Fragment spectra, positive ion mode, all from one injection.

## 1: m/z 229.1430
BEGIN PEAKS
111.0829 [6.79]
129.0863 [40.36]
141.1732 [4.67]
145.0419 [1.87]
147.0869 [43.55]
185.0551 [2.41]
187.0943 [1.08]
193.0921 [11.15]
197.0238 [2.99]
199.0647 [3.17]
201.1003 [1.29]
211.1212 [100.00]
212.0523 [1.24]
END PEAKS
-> Best ion formula, uncertain: C12H21O4+. This scan alone may not settle the call. Some main peaks are unassigned, so the spectrum may be mixed. Retention 8.2 min.

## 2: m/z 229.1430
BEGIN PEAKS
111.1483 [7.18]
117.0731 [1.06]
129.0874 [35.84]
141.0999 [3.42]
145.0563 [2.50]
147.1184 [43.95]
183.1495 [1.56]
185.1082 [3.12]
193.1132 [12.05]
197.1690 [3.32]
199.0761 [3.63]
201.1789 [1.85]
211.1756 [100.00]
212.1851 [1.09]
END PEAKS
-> Best ion formula, uncertain: C12H21O4+. This scan alone may not settle the call. Some main peaks are unassigned, so the spectrum may be mixed. Retention 8.2 min.

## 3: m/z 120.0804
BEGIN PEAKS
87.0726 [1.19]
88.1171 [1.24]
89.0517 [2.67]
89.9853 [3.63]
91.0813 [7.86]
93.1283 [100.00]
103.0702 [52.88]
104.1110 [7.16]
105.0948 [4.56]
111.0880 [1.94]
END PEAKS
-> Best ion formula, uncertain: C8H10N+. This scan alone may not settle the call. Some main peaks are unassigned, so the spectrum may be mixed. Retention 8.3 min.

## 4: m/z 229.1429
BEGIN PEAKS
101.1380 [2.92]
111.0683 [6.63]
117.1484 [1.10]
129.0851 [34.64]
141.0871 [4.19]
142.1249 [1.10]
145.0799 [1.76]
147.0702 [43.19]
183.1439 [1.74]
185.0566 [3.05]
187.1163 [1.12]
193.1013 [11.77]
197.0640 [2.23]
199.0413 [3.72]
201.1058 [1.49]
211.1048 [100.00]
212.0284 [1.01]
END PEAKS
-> The ion is C12H21O4+. This scan alone may not settle the call. Some main peaks are unassigned, so the spectrum may be mixed. Retention 8.3 min.

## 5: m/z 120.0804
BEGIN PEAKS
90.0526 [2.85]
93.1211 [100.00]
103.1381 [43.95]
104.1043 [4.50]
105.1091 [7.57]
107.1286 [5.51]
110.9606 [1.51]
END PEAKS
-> Best ion formula, uncertain: C8H10N+. This scan alone may not settle the call. Some main peaks are unassigned, so the spectrum may be mixed. Retention 8.3 min.

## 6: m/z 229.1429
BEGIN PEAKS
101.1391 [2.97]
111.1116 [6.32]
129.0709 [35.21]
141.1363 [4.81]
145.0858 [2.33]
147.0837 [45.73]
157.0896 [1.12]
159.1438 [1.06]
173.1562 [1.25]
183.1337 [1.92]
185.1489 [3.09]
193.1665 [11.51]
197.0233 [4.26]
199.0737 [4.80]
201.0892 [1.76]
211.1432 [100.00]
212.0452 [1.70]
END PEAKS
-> Best ion formula, uncertain: C12H21O4+. This scan alone may not settle the call. Some main peaks are unassigned, so the spectrum may be mixed. Retention 8.3 min.

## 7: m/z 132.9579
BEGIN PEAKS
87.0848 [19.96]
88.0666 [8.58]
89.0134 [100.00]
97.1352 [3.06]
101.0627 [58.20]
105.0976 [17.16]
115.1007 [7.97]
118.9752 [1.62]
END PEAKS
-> Reads as inorganic or metal-containing ion. This scan alone may not settle the call. Retention 8.3 min.

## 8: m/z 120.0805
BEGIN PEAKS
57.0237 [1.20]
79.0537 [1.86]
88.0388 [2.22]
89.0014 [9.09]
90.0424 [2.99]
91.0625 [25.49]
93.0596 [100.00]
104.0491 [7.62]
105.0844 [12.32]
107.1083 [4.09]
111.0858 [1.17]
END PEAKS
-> Best ion formula, uncertain: C8H10N+. This scan alone may not settle the call. Some main peaks are unassigned, so the spectrum may be mixed. Retention 8.3 min.

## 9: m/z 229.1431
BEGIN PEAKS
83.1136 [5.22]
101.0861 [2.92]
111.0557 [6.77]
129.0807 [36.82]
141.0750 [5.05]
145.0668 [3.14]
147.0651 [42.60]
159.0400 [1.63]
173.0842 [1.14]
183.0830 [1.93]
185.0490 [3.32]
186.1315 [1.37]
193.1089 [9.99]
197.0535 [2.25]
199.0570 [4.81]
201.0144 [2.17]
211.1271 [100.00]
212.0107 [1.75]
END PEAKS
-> Best ion formula, uncertain: C12H21O4+. This scan alone may not settle the call. Some main peaks are unassigned, so the spectrum may be mixed. Retention 8.3 min.

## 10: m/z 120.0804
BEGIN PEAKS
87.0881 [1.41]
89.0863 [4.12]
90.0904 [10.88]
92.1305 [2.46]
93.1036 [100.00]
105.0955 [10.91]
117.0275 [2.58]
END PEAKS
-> Best ion formula, uncertain: C8H10N+. This scan alone may not settle the call. Some main peaks are unassigned, so the spectrum may be mixed. Retention 8.3 min.

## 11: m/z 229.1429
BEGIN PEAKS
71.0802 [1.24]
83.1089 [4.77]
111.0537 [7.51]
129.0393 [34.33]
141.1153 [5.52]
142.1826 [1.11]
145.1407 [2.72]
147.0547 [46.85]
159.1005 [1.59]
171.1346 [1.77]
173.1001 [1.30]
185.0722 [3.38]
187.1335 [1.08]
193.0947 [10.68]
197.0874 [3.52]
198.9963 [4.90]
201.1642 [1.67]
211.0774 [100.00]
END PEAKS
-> The ion is C12H21O4+. This scan alone may not settle the call. Some main peaks are unassigned, so the spectrum may be mixed. Retention 8.3 min.

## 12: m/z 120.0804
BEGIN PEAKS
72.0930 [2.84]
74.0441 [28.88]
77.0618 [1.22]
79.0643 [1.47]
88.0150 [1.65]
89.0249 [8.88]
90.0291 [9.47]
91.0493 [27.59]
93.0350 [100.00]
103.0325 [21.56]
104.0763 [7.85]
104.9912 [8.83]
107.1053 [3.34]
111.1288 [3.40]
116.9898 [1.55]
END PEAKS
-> Best ion formula, uncertain: C8H10N+. This scan alone may not settle the call. Some main peaks are unassigned, so the spectrum may be mixed. Retention 8.3 min.

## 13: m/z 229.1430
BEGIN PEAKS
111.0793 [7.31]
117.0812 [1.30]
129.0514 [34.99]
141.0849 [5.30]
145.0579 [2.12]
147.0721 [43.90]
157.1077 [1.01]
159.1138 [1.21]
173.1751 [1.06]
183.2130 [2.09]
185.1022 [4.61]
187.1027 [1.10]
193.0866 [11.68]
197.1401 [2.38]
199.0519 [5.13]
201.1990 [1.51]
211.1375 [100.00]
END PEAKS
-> Best ion formula, uncertain: C12H21O4+. This scan alone may not settle the call. Some main peaks are unassigned, so the spectrum may be mixed. Retention 8.3 min.

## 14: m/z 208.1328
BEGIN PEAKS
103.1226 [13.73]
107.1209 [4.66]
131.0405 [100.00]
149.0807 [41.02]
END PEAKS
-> Best ion formula, uncertain: C12H18NO2+. This scan alone may not settle the call. Some main peaks are unassigned, so the spectrum may be mixed. Retention 8.3 min.

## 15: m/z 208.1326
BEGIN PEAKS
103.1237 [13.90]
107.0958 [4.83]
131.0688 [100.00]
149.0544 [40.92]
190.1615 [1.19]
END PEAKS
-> Best ion formula, uncertain: C12H18NO2+. This scan alone may not settle the call. Some main peaks are unassigned, so the spectrum may be mixed. Retention 8.3 min.

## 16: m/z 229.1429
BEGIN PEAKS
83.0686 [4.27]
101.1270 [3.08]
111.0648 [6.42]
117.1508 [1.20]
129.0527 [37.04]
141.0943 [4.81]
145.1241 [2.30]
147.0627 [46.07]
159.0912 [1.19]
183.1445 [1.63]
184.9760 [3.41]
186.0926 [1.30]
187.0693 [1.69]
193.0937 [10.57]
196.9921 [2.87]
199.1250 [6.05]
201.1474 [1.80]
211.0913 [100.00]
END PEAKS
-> The ion is C12H21O4+. This scan alone may not settle the call. Some main peaks are unassigned, so the spectrum may be mixed. Retention 8.3 min.

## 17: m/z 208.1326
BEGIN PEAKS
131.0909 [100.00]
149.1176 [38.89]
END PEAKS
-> Best ion formula, uncertain: C12H18NO2+. This scan alone may not settle the call. Some main peaks are unassigned, so the spectrum may be mixed. Retention 8.4 min.

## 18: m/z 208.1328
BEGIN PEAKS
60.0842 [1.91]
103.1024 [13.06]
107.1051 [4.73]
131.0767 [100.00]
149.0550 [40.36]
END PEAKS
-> Best ion formula, uncertain: C12H18NO2+. Some main peaks are unassigned, so the spectrum may be mixed. Retention 8.4 min.

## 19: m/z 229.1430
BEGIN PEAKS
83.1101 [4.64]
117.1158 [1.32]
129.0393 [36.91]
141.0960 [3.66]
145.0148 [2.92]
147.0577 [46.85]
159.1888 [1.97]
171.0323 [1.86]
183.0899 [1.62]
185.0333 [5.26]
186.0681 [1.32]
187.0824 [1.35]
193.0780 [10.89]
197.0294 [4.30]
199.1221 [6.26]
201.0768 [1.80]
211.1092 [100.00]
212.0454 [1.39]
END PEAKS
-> The ion is C12H21O4+. This scan alone may not settle the call. Some main peaks are unassigned, so the spectrum may be mixed. Retention 8.4 min.

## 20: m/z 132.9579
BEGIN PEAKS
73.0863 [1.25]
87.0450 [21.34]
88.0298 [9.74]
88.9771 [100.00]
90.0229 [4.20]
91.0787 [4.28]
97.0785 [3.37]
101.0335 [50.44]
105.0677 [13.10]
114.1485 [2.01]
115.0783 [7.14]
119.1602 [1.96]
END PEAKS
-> Reads as inorganic or metal-containing ion. This scan alone may not settle the call. Retention 8.4 min.

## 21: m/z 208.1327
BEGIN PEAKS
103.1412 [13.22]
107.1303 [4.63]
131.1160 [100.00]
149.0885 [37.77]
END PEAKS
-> Best ion formula, uncertain: C12H18NO2+. This scan alone may not settle the call. Some main peaks are unassigned, so the spectrum may be mixed. Retention 8.4 min.

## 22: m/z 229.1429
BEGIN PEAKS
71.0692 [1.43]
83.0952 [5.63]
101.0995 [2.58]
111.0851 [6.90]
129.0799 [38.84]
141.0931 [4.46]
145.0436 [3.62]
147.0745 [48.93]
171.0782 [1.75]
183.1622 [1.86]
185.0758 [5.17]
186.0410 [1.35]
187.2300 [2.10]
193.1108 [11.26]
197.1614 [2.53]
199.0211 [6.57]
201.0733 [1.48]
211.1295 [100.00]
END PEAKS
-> Best ion formula, uncertain: C12H21O4+. This scan alone may not settle the call. Retention 8.4 min.

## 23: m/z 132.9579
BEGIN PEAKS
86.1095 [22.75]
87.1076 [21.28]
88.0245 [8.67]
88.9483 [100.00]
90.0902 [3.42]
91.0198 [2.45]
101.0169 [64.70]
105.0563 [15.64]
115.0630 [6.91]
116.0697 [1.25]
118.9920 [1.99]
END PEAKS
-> Reads as inorganic or metal-containing ion. This scan alone may not settle the call. Retention 8.4 min.

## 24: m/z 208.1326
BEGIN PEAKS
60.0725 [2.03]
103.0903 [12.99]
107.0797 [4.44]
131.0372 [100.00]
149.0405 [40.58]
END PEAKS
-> Best ion formula, uncertain: C12H18NO2+. This scan alone may not settle the call. Some main peaks are unassigned, so the spectrum may be mixed. Retention 8.4 min.

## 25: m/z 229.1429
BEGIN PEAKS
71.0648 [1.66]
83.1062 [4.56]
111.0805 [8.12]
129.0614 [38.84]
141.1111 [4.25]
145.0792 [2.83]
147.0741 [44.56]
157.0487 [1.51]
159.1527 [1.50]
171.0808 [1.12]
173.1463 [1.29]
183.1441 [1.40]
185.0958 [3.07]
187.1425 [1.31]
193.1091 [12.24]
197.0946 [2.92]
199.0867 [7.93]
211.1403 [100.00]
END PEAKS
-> The ion is C12H21O4+. This scan alone may not settle the call. Some main peaks are unassigned, so the spectrum may be mixed. Retention 8.4 min.

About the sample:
Species: Homo sapiens
Acquired on: LTQ Orbitrap Velos (Thermo Scientific)
Study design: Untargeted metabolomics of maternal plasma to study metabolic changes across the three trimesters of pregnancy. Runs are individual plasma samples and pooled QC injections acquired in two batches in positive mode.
Material: maternal plasma
Dataset: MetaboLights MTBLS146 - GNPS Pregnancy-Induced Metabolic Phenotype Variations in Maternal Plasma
